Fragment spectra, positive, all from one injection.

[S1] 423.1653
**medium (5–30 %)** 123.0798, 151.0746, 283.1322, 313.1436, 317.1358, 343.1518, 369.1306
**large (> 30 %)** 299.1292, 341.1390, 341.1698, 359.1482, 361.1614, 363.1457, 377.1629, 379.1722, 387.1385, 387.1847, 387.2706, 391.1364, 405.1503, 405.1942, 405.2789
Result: Losses from the precursor: CH2O2 + H2O to 359.1482. Fragments with one fitting formula: 123.0798 C8H11O+. No confident formula. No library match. Retention 4.8 min.

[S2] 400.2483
**small (≤ 5 %)** 214.1588 [C15H20N+], 216.1699, 270.2212 [C19H28N+]
**medium (5–30 %)** 215.1665 [C15H21N+•]
**large (> 30 %)** 400.2476 [C24H34NO4+ (precursor)]
Result: Tentative composition C24H34NO4+. This scan alone may not settle the call. Retention 4.8 min.

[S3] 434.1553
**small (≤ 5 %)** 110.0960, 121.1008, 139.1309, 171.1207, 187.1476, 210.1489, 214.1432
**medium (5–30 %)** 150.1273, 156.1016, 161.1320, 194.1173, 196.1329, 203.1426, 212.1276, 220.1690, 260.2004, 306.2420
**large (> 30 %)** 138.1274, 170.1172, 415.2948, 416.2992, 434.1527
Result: Fragments with one fitting formula: 170.1172 C9H16NO2+, 161.1320 C12H17+, 156.1016 C8H14NO2+, 150.1273 C10H16N+, 138.1274 C9H16N+. No confident formula. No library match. Retention 4.9 min.

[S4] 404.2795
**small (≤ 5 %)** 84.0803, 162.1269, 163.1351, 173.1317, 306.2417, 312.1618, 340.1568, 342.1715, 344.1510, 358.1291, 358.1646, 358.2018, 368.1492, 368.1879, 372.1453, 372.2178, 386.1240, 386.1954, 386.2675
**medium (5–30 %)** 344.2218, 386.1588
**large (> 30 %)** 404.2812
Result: Losses from the precursor: H2O to 386.2675. Fragments with one fitting formula: 173.1317 C13H17+, 162.1269 C11H16N+, 84.0803 C5H10N+. No confident formula. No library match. Retention 5.0 min.

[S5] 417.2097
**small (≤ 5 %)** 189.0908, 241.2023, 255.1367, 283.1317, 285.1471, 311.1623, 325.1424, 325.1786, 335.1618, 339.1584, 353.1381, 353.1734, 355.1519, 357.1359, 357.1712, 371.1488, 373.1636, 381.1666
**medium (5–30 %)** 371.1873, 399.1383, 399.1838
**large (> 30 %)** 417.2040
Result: Probably not a sample metabolite as such: calcium adduct ion, CaC18H37N2O4S+. Retention 5.1 min.

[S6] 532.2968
**small (≤ 5 %)** 59.0494 [C3H7O+]
**medium (5–30 %)** 161.0805 [C7H13O4+ (piece *CCOCCOCC(=O)OC)]
**large (> 30 %)** 117.0543 [C5H9O3+ (piece *CCOCC(=O)OC)]
Result: Likely COC(=O)COCCOCCOCCOCCOCCOCCOCCOCCOCC(=O)OC (C22H42O13, [M+NH4]+). Class: Carboxylic acids and derivatives. Retention 5.1 min.
Ranked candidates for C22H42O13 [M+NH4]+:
  COC(=O)COCCOCCOCCOCCOCCOCCOCCOCCOCC(=O)OC 0.74
  O=C(O)CCOCCOCCOCCOCCOCCOCCOCCOCCOCCC(=O)O 0.03
  not listed 0.23

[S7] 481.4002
**small (≤ 5 %)** 84.0804, 123.1166 [C9H15+], 276.9718, 343.2668, 464.3743
**medium (5–30 %)** 58.0649 [C3H8N+], 141.1465, 342.2634 [C19H36NO4+]
**large (> 30 %)** 140.1432 [C9H18N+], 481.3993 [C28H53N2O4+ (precursor)]
Result: Likely formula C28H52N2O4 ([M+H]+, ion C28H53N2O4+). Class: Fatty Acyls. Retention 5.1 min.
Ranked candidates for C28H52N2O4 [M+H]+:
  Bis(2,2,6,6-tetramethyl-4-piperidyl)sebacate, CC1(C)CC(OC(=O)CCCCCCCCC(=O)OC2CC(C)(C)NC(C)(C)C2)CC(C)(C)N1 0.30
  CCCCCCCC(C(=O)OC1CC(C)(C)NC(C)(C)C1)C(=O)OC1CC(C)(C)NC(C)(C)C1 0.04
  not listed 0.66

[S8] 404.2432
**medium (5–30 %)** 345.2248
**large (> 30 %)** 344.2216 [C21H30NO3+ (loss of C2H4O2)], 404.2417 [C23H34NO5+ (precursor)]
Result: Tentative composition C23H34NO5+. Retention 5.1 min.

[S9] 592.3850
**small (≤ 5 %)** 60.0054, 107.0856, 137.0594, 161.8888, 166.1223 [C10H16NO+], 184.0733, 201.9538, 232.8364, 263.7077, 328.2193, 536.5416, 574.2136
**medium (5–30 %)** 574.3754
**large (> 30 %)** 140.1069 [C8H14NO+], 592.3851 [C33H54NO8+ (precursor)]
Result: Tentative composition C33H54NO8+. This scan alone may not settle the call. Retention 5.2 min.

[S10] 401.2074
**small (≤ 5 %)** 56.0492, 74.0597 [C3H8NO+], 147.0803, 161.0960 [C11H13O+], 191.1066, 208.1328, 383.1904
**medium (5–30 %)** 135.0803 [C9H11O+], 173.0959 [C12H13O+], 235.1156
**large (> 30 %)** 234.1123 [C13H16NO3+], 401.2059 [C22H29N2O5+ (precursor)]
Result: Likely formula C22H28N2O5 ([M+H]+, ion C22H29N2O5+). Retention 5.2 min.
Ranked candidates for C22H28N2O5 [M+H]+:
  CC(Cc1ccc(OCC2CNC(=O)O2)cc1)NCC(O)COc1ccccc1 (in silico) 0.20
  not listed 0.80

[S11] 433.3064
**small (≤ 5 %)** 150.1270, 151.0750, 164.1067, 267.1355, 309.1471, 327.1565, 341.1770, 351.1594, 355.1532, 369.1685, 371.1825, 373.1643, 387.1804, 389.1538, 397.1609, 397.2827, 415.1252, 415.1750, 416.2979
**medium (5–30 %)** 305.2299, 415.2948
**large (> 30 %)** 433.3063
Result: Tentative composition C25H41N2O4+. This scan alone may not settle the call. Retention 5.3 min.

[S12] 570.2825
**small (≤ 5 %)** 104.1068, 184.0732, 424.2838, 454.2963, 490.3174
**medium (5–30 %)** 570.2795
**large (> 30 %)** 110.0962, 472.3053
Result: Formula candidates: C28H45NO9P+ (score 0.73, explains 87%). The first would be C28H44NO9P as [M+H]+. Under C28H45NO9P+: peaks explained: 472.3053 C28H42NO5+, 184.0732 C5H15NO4P+, 110.0962 C7H12N+. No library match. Retention 5.3 min.

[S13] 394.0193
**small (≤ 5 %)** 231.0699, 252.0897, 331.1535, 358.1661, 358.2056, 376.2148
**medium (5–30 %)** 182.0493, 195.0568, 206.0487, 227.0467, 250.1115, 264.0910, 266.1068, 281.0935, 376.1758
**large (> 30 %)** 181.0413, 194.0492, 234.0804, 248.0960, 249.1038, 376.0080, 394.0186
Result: Losses from the precursor: H2O to 376.0080. Formula candidates: C18H18BrClNO2+ (score 0.13, explains 71%). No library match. Retention 5.4 min.

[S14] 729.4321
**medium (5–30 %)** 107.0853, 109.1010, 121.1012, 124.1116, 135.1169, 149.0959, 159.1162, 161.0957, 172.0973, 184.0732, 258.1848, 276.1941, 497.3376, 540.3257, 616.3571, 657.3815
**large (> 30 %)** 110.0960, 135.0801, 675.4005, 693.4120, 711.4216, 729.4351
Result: Fragments with one fitting formula: 159.1162 C12H15+, 149.0959 C10H13O+, 135.1169 C10H15+, 135.0801 C9H11O+, 124.1116 C8H14N+, 121.1012 C9H13+, 110.0960 C7H12N+, 109.1010 C8H13+, 107.0853 C8H11+. No confident formula. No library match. Retention 5.4 min.

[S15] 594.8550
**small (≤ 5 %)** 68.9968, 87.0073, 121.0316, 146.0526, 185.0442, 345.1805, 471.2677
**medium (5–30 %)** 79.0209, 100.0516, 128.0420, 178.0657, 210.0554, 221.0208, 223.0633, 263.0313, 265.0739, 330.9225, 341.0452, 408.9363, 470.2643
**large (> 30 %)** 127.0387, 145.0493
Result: Fragments with one fitting formula: 145.0493 C6H9O4+, 127.0387 C6H7O3+. No confident formula. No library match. Retention 5.4 min.

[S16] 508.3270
**small (≤ 5 %)** 111.0994, 350.2685, 416.3153, 462.3210, 473.3082, 492.3231
**medium (5–30 %)** 110.0962 [C7H12N+], 434.3259 [C26H44NO4+ (loss of C2H2O3)], 435.3293, 472.3051 [C28H42NO5+ (loss of 2 H2O)], 491.3191
**large (> 30 %)** 490.3159 [C28H44NO6+ (loss of H2O)], 508.3263 [C28H46NO7+ (precursor)]
Result: Likely formula C28H45NO7 ([M+H]+, ion C28H46NO7+). Retention 5.4 min.

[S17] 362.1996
**small (≤ 5 %)** 100.0372, 111.0613, 127.0368, 128.0702, 146.0808, 170.1537, 174.0580, 193.0725, 211.0826, 344.2228, 345.1323, 345.1973
**medium (5–30 %)** 110.0580, 118.0478, 192.0687 [C7H14NO3S+], 210.0792 [C7H16NO4S+], 280.1905 [C16H26NO3+ (loss of CH6O2S)], 281.1940, 344.1887 [C17H30NO4S+ (loss of H2O)]
**large (> 30 %)** 298.2010 [C16H28NO4+ (loss of CH4OS)], 299.2043
Result: Tentative composition C17H32NO5S+. This scan alone may not settle the call. Retention 5.5 min.

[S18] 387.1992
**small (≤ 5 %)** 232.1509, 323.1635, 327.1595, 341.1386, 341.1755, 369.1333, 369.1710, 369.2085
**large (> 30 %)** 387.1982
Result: Composition C17H32NaO8+; not identified further. This ion alone may not settle the call. Retention 5.5 min.

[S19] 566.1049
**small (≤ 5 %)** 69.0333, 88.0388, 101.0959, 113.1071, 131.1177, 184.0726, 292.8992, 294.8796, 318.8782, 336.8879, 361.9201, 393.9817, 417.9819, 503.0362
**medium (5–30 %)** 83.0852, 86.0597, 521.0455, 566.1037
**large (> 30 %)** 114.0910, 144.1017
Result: Fragments with one fitting formula: 144.1017 C7H14NO2+, 114.0910 C6H12NO+, 86.0597 C4H8NO+, 83.0852 C6H11+. No confident formula. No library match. Retention 5.5 min.

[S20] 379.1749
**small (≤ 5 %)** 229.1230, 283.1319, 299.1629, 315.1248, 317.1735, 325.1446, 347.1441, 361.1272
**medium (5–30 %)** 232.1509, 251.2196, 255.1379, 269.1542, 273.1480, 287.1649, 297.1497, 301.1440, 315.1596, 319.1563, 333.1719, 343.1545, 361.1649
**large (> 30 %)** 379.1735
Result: Composition C20H27O7+; not identified further. This scan alone may not settle the call. Retention 5.5 min.

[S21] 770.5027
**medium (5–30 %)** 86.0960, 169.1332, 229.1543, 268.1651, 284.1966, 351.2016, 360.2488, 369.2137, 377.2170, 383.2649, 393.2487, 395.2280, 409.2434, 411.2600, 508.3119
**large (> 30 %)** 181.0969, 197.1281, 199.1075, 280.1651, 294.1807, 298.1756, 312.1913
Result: Fragments with one fitting formula: 169.1332 C9H17N2O+, 86.0960 C5H12N+. Possible markers: 86.0960 (leucine or isoleucine immonium). No confident formula. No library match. Retention 5.5 min.

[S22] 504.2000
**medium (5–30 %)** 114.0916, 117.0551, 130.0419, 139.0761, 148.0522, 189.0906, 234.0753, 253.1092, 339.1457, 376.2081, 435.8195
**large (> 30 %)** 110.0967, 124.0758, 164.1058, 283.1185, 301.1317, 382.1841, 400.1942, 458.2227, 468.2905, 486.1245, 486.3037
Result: No confident formula. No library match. Retention 5.5 min.

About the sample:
Source given for the study: environmental samples
MS platform: LTQ Orbitrap Elite
Setting: surf zone
Method: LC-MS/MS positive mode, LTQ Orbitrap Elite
Extract: PPL solid-phase extraction
Material: seawater or river water
Latitude and longitude as deposited: 32.87 N, 117.26 W
Project: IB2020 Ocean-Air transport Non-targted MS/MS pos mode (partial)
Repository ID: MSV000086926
